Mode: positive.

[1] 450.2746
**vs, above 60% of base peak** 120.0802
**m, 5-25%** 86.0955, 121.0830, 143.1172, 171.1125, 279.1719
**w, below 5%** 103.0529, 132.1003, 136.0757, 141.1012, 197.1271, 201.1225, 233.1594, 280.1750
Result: Tentative composition C27H36N3O3+. Another ion of the same compound would help confirm this. Elutes at 3.9 min.
Fragment ions: 86.0955 = C5H12N+; 103.0529 = C8H7+; 136.0757 = C8H10NO+; 143.1172 = C7H15N2O+; 171.1125 = C8H15N2O2+; 279.1719 = C18H21N3+•

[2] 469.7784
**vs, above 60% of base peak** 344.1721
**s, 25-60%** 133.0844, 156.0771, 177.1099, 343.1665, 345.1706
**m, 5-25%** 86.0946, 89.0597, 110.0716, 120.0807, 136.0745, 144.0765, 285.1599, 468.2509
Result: By mass alone: 89.0597 C4H9O2+. Elutes at 3.9 min.

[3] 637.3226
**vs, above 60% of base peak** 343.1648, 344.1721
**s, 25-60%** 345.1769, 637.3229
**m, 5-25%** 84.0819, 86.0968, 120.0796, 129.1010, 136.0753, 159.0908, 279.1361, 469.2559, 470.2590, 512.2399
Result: By mass alone: 159.0908 C10H11N2+, 136.0753 C8H10NO+, 86.0968 C5H12N+. Elutes at 3.9 min.

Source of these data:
Sample origin: Homo sapiens
MS platform: maXis
Preparation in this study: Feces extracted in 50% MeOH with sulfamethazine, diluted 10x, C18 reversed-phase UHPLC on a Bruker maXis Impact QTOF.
This injection: clinical group: HIV infection with opioid and methamphetamine addiction; extract: 50% methanol; treatment: with buffer; material: feces; method: C18 RP-UHPLC, Bruker maXis Impact
Title: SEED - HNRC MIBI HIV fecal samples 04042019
